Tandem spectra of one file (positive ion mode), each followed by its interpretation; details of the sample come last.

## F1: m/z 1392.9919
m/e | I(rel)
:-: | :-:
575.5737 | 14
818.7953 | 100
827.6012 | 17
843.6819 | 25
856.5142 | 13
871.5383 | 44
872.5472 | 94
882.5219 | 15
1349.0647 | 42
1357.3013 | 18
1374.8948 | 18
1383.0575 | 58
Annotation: Ion formula probably C75H144NO17P2+. This scan alone may not settle the call. Retention 25.0 min.

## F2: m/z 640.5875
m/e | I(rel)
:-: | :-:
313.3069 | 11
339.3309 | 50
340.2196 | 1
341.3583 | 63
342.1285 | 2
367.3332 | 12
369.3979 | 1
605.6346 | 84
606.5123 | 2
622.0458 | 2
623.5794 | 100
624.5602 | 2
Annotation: Ion formula probably C39H78NO5+. Much of the strong signal is not assigned to this ion. Retention 24.5 min.

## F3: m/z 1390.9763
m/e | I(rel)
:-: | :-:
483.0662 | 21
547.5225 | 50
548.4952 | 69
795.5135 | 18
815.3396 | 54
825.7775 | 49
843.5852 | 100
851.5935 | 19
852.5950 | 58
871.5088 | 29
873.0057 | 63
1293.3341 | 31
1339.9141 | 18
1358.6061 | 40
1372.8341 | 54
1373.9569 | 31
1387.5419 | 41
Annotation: Ion formula probably C75H142NO17P2+. Another ion of the same compound would help confirm this. Retention 24.8 min.

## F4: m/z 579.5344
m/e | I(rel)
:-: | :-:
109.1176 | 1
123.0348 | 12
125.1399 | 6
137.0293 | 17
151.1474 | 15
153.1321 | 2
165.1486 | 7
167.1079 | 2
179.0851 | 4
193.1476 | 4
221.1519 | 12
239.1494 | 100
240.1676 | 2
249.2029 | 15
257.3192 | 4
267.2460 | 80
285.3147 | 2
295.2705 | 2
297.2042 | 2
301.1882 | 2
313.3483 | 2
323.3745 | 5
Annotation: Ion formula C37H71O4+; adduct and structure open. This scan alone may not settle the call. Retention 24.6 min.

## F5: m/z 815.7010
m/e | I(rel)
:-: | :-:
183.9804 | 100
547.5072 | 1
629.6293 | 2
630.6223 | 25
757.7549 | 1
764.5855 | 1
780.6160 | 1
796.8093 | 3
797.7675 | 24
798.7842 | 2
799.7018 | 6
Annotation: Ion formula probably C47H96N2O6P+. Retention 24.8 min.

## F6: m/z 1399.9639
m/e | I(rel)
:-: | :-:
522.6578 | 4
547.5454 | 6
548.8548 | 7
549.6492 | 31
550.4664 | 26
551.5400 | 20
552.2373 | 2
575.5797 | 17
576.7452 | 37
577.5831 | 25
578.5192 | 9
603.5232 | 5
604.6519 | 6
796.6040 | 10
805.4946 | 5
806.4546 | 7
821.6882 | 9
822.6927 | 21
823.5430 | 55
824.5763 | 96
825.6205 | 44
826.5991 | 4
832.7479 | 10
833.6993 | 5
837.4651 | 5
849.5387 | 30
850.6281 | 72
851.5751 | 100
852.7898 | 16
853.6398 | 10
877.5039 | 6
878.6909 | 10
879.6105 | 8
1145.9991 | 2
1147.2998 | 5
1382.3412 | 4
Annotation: Ion formula probably C77H141O17P2+. Another ion of the same compound would help confirm this. Much of the strong signal is not assigned to this ion. Retention 24.9 min.

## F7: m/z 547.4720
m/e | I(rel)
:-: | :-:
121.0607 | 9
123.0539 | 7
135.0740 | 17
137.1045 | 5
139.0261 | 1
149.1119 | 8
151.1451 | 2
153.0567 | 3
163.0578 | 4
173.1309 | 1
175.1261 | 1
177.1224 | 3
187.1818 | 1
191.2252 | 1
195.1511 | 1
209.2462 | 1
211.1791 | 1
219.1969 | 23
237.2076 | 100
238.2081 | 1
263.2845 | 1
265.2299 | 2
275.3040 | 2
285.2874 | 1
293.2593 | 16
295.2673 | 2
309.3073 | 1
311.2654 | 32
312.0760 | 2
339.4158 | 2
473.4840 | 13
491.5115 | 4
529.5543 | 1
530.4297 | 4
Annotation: Ion formula C35H63O4+; adduct and structure open. This scan alone may not settle the call. Much of the strong signal is not assigned to this ion. Retention 24.5 min.

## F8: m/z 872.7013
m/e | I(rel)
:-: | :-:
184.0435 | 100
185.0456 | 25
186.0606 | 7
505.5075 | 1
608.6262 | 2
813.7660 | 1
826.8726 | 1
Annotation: Ion formula probably C50H97NO8P+. What was isolated is the M+2 isotope of that ion. Retention 24.4 min.

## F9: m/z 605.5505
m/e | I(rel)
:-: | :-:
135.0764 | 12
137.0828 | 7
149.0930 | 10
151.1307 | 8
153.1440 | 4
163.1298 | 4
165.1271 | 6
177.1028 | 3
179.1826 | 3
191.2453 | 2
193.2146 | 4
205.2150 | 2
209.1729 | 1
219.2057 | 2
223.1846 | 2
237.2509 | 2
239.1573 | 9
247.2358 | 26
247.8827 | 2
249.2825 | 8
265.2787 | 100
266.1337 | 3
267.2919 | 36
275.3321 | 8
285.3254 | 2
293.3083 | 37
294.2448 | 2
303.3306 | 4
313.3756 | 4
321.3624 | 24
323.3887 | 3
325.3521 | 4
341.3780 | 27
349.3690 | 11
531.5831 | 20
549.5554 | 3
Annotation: Ion formula probably C39H73O4+. This scan alone may not settle the call. Much of the strong signal is not assigned to this ion. Retention 24.5 min.

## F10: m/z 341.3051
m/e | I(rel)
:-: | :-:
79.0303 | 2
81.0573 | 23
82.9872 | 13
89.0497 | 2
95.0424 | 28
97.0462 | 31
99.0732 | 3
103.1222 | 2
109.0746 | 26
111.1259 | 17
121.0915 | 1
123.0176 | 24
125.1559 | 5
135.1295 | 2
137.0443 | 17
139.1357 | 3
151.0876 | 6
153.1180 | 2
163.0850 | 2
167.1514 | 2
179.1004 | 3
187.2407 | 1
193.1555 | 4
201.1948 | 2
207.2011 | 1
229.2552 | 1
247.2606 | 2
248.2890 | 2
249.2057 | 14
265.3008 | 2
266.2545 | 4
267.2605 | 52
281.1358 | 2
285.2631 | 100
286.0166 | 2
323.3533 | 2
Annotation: Ion formula C21H41O3+; adduct and structure open. This scan alone may not settle the call. Much of the strong signal is not assigned to this ion. Retention 24.6 min.

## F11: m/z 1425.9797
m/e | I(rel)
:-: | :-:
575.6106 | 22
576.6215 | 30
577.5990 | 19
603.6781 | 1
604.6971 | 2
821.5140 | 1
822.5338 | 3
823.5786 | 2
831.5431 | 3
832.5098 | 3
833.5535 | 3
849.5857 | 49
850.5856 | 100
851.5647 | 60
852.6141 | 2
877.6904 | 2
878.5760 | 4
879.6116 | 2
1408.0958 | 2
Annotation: Ion formula probably C77H144NaO17P2+. This scan alone may not settle the call. Much of the strong signal is not assigned to this ion. Retention 24.9 min.

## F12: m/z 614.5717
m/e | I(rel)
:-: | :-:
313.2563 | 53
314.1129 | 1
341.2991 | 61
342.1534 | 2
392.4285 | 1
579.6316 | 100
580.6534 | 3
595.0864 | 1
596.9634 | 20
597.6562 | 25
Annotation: Ion formula probably C37H76NO5+. Much of the strong signal is not assigned to this ion. Retention 24.5 min.

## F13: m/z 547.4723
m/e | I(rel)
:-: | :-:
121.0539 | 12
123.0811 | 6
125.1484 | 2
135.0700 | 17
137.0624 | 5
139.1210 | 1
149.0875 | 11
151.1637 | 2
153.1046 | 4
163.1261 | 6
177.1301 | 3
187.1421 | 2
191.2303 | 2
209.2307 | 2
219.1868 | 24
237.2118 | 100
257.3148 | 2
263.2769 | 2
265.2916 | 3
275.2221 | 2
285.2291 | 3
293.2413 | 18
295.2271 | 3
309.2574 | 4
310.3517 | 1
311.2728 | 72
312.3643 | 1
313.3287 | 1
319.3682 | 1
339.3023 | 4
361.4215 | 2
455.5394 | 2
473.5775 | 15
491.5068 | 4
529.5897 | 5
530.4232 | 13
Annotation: Ion formula C35H63O4+; adduct and structure open. This scan alone may not settle the call. Much of the strong signal is not assigned to this ion. Retention 25.0 min.

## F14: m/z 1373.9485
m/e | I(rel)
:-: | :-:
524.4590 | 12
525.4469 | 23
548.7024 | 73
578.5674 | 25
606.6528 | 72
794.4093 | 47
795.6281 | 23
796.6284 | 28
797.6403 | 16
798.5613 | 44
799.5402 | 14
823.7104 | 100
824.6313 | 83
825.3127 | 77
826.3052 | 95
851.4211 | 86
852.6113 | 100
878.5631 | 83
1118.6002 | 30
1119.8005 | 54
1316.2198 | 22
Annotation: Ion formula probably C75H139O17P2+. Another ion of the same compound would help confirm this. Much of the strong signal is not assigned to this ion. Retention 24.5 min.

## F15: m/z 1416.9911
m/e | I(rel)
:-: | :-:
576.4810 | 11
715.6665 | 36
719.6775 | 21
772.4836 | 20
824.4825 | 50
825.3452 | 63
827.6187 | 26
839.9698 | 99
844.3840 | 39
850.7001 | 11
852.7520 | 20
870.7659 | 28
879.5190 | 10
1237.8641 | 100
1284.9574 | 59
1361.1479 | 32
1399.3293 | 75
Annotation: A weak lead: CL 68:5, C77H140O17P2, [M+NH4]+. Retention 24.8 min.

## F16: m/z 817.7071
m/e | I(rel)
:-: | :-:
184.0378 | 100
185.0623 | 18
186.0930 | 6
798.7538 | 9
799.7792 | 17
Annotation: A weak lead: SM 42:1;O2, C47H96N2O6P, [M]+. What was isolated is the M+2 isotope of that ion. Retention 24.7 min.

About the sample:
Sample origin: Homo sapiens
Instrument: LTQ Orbitrap Velos
Sample metadata: method: positive ion mode lipidomics, LC-MS/MS; time: 72 h; dose: 30 uM; strain: Huh7 cell line; material: cultured cells (lipid extract)
Title: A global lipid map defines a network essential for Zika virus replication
Tags: lipidomics, Zika virus
MassIVE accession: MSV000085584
